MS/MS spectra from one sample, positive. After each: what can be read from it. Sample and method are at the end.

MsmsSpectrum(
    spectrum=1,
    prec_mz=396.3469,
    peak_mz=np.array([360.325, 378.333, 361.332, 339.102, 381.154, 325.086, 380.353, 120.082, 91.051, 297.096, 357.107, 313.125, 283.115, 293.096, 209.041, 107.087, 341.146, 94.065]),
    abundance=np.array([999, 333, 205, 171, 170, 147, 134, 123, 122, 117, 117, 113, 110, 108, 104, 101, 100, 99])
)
Ion formula probably C24H46NO3+. Elutes at 380 s.

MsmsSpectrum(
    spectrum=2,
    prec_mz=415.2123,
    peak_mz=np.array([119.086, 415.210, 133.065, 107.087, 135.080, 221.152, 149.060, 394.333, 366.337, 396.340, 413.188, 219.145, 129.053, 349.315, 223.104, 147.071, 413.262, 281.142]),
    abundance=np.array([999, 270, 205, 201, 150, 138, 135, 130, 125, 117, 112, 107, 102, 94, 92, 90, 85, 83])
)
C24H31O6+; most likely C24H30O6 as [M+H]+. No structure assigned. Confidence 0.82. Elutes at 402 s.
Fragment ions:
  415.210 = precursor
  221.152 = C14H21O2+
  149.060 = C9H9O2+
  135.080 = C9H11O+
  133.065 = C9H9O+
  119.086 = C9H11+
  107.087 = C8H11+

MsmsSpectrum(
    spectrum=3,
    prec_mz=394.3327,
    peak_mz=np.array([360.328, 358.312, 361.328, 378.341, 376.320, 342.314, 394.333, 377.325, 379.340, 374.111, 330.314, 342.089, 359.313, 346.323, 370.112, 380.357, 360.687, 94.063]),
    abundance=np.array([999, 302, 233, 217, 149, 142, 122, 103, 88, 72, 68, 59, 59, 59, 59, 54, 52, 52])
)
Ion formula probably C24H44NO3+. Elutes at 406 s.

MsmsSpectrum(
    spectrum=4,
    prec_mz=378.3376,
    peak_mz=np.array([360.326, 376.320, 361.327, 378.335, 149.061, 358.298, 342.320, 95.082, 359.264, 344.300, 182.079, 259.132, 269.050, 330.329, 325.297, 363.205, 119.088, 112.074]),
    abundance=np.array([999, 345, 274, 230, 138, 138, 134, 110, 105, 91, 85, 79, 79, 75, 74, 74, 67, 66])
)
C24H44NO2+; most likely C24H43NO2 as [M+H]+. No structure assigned. Confidence 0.78. Elutes at 415 s.
Fragment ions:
  378.335 = precursor
  360.326 = C24H42NO+ (H2O lost)
  149.061 = C9H9O2+

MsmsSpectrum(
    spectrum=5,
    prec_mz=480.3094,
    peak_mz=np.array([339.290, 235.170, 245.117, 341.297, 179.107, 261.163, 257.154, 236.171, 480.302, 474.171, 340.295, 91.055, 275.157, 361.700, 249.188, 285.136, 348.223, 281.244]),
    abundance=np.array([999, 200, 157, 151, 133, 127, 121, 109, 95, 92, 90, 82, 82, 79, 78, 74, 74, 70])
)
Ion formula probably C23H47NO7P+. Likely class: Glycerophospholipids. Confidence 0.74. Elutes at 451 s.
Fragment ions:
  339.290 = C21H39O3+
  257.154 = C17H21O2+
  235.170 = C15H23O2+
  179.107 = C11H15O2+
  91.055 = C7H7+

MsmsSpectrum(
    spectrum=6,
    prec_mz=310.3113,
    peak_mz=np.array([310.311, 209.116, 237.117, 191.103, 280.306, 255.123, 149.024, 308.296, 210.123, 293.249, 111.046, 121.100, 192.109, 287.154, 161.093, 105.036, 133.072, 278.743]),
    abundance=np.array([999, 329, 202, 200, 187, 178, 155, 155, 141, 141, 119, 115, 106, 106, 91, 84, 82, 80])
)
Ion formula probably C20H40NO+. This spectrum alone may not be enough to confirm it. Some main peaks are unassigned, so the spectrum may be mixed. Elutes at 461 s.

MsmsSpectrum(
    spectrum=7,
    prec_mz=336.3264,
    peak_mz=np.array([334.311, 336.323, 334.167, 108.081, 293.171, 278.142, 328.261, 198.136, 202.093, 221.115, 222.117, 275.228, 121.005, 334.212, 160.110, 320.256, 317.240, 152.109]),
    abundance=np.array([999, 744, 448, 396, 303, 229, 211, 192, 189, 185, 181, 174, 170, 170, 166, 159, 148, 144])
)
By mass alone: 152.109 C9H14NO+, 108.081 C7H10N+. Elutes at 471 s.

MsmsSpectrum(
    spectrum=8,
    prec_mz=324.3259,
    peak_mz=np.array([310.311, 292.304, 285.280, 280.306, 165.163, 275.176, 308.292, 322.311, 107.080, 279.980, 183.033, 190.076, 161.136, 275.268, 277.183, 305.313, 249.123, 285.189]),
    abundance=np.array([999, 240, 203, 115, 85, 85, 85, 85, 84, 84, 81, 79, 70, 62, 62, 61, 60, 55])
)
Ion formula probably C21H42NO+. Confidence 0.71. Elutes at 475 s.
Fragment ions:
  310.311 = C20H40NO+ (CH2 lost)
  165.163 = C12H21+

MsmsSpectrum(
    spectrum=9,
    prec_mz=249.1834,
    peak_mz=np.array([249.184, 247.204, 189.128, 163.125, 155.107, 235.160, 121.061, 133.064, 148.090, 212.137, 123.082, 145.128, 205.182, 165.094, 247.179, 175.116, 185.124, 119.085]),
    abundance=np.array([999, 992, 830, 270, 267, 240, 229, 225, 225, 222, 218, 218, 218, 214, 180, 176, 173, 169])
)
Ion formula probably C16H25O2+. This spectrum alone may not be enough to confirm it. Some main peaks are unassigned, so the spectrum may be mixed. Elutes at 487 s.

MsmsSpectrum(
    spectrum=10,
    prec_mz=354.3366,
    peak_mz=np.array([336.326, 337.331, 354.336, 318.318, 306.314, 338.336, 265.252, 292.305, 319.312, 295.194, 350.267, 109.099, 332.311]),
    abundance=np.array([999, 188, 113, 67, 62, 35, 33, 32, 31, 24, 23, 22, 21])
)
C22H44NO2+; most likely C22H43NO2 as [M+H]+. No structure assigned. Confidence 0.81. Elutes at 490 s.
Fragment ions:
  354.336 = precursor
  336.326 = C22H42NO+ (H2O lost)
  318.318 = C22H40N+ (2 H2O lost)
  306.314 = C21H40N+ (CH4O2 lost)

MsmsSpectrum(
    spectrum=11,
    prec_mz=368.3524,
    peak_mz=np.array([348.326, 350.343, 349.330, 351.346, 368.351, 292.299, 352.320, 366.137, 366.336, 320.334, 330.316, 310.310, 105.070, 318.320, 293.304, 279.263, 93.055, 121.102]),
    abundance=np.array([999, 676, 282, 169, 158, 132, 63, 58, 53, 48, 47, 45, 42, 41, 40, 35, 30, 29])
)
The ion is C23H46NO2+. Elutes at 491 s.

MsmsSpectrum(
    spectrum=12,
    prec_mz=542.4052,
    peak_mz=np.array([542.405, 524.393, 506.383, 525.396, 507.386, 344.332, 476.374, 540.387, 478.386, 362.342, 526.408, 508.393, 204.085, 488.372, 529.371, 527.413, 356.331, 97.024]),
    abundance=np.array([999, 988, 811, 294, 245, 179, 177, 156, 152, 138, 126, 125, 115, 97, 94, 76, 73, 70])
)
Formula candidates: C28H57NNaO7+ (79% of fragment height). Mass differences fit 2 H2O to 506.383, C6H12O6 to 362.342. Elutes at 491 s.

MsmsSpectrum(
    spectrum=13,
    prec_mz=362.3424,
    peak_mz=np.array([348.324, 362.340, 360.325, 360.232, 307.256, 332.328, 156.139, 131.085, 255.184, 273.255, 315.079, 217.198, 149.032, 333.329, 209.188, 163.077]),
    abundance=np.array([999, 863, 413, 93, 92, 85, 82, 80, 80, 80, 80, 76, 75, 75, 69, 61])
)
Ion formula probably C24H44NO+. Confidence 0.71. Elutes at 491 s.
Fragment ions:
  362.340 = precursor
  348.324 = C23H42NO+ (CH2 lost)
  156.139 = C9H18NO+
  131.085 = C10H11+

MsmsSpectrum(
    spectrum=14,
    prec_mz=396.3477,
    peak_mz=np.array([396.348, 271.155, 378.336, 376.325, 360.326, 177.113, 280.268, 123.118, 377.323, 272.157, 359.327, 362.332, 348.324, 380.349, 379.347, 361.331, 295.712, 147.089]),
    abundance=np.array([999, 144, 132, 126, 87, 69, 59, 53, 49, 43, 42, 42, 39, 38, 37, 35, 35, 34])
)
Ion formula probably C24H46NO3+. Elutes at 492 s.

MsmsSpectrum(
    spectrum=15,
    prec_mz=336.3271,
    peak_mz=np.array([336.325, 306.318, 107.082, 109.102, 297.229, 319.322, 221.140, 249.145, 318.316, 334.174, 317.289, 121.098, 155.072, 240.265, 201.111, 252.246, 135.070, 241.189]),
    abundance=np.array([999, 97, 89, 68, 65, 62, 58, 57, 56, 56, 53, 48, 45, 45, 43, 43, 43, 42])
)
Ion formula probably C22H42NO+. Elutes at 495 s.

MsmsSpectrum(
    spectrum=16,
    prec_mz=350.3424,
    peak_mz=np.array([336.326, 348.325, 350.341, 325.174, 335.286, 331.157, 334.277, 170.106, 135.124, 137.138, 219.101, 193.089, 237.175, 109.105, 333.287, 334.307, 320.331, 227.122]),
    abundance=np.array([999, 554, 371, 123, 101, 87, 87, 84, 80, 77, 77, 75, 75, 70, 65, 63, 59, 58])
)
Formula candidates: C23H44NO+ (30% of fragment height). Elutes at 497 s.

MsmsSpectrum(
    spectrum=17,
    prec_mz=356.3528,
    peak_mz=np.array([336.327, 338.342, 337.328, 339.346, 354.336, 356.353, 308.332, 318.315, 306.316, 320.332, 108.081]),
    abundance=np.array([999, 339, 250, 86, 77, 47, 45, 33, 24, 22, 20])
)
C22H46NO2+; most likely C22H45NO2 as [M+H]+. No structure assigned. Elutes at 497 s.

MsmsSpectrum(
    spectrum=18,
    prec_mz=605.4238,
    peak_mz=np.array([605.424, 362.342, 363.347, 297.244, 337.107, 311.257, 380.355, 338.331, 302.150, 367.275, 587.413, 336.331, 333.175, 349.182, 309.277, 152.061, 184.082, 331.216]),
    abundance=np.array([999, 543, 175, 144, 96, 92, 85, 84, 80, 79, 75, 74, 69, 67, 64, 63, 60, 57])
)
Mass differences fit H2O to 587.413. Elutes at 500 s.

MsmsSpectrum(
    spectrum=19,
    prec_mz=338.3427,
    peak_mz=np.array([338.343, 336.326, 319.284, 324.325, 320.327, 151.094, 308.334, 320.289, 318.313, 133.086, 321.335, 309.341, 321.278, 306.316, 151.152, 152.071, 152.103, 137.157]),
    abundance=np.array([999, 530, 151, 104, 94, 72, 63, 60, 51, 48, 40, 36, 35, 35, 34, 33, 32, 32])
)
Ion formula probably C22H44NO+. This spectrum alone may not be enough to confirm it. Elutes at 507 s.

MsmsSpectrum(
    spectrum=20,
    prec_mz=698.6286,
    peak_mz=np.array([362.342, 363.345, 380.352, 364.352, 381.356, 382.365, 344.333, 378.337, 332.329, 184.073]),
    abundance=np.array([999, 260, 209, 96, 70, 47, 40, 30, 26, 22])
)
Ion formula probably C42H84NO6+. Confidence 0.69. Elutes at 507 s.
Fragment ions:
  380.352 = C24H46NO2+
  362.342 = C24H44NO+

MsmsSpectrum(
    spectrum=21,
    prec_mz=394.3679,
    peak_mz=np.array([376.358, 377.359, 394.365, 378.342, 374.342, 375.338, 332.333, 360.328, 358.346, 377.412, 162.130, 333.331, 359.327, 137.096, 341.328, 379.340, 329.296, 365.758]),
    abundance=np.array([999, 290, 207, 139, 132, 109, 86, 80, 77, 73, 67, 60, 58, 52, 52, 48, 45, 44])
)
Ion formula probably C25H48NO2+. Confidence 0.81. Elutes at 507 s.
Fragment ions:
  394.365 = precursor
  376.358 = C25H46NO+ (H2O lost)
  360.328 = C24H42NO+ (CH6O lost)
  358.346 = C25H44N+ (2 H2O lost)
  332.333 = C23H42N+ (C2H6O2 lost)
  137.096 = C9H13O+

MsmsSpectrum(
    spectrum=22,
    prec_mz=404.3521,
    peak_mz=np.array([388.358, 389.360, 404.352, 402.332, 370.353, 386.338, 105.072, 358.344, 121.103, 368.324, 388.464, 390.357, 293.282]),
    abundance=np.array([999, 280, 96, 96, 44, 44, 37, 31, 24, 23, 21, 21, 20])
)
Formula candidates: C26H46NO2+ (29% of fragment height). Top candidate: [M+H]+ of C26H45NO2. Elutes at 511 s.

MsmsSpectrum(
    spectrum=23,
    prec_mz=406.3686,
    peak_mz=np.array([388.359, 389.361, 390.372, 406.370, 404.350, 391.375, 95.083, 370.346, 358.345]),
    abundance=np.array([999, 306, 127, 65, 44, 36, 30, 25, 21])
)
C26H48NO2+; most likely C26H47NO2 as [M+H]+. No structure assigned. Confidence 0.82. Elutes at 519 s.
Fragment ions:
  406.370 = precursor
  388.359 = C26H46NO+ (H2O lost)

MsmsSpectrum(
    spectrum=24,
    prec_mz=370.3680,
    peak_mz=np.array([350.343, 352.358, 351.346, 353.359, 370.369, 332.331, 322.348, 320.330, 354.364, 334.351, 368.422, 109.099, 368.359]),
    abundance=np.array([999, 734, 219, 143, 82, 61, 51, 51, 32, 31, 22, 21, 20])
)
The ion is C23H48NO2+. Elutes at 521 s.

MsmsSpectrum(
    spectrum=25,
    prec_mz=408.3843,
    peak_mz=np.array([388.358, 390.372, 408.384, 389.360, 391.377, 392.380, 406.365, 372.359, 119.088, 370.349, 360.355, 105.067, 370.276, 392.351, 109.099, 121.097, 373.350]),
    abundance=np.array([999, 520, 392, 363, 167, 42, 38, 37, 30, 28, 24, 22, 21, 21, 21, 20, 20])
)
Ion formula probably C26H50NO2+. Elutes at 525 s.

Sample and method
Organism or sample type: Tunicata
MS platform: Bruker Maxis qTOF
Preparation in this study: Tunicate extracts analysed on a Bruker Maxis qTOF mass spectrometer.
Run details: method: Bruker Maxis qTOF; material: tunicate extract; setting: South Africa marine collection
Study: South African Tunicate Collection
